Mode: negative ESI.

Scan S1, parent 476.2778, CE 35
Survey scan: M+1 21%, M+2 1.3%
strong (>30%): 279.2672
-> Ion formula probably C23H43NO7P-. A better scan would help confirm this. Eluted at 78.9 min.

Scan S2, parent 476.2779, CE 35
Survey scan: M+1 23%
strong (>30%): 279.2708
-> Ion formula probably C23H43NO7P-. A better scan would help confirm this. Eluted at 78.9 min.

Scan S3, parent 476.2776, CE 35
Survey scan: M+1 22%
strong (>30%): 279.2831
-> Ion formula C23H43NO7P-; adduct and structure open. A better scan would help confirm this. Eluted at 79.6 min.

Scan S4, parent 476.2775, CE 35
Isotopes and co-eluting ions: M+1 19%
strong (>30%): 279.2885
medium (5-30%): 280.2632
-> Ion formula C23H43NO7P-; adduct and structure open. A better scan would help confirm this. Eluted at 79.7 min.

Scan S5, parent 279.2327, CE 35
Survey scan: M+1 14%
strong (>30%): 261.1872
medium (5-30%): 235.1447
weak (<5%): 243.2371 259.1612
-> Ion formula probably C18H31O2-. A better scan would help confirm this. Much of the strong signal is not assigned to this ion. Eluted at 79.9 min.

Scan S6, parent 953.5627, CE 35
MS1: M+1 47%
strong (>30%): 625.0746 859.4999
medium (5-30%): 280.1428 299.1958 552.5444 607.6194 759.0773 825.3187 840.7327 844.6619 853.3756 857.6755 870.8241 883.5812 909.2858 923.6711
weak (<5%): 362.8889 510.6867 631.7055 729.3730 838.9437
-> Tentatively the lipid LPE 18:2 (C23H44NO7P, [2M-H]-). This ion alone may not settle the call. Eluted at 79.9 min.
Peak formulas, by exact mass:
- 607.6194: C44H79-

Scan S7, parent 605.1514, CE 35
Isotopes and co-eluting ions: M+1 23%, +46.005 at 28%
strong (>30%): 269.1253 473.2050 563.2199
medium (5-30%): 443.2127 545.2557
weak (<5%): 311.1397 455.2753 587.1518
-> Ion formula C28H29O15-; adduct and structure open. A better scan would help confirm this. Much of the strong signal is not assigned to this ion. Eluted at 80.0 min.

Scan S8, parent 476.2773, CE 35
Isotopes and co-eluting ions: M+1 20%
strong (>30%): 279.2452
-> Tentatively the lipid LPE 18:2 (C23H44NO7P, [M-H]-). A better scan would help confirm this. Eluted at 80.1 min.

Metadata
Listed for the study as a whole: Petroselinum crispum, blank sample
Mass spectrometer: LTQ-FT (Thermo Fisher Scientific)
Sample: cultivar: Paramount; organism: Petroselinum crispum; treatment: cultivation shelf grown, 34S labeled; tissue: shoot
Study: LC-MS analysis of parsley
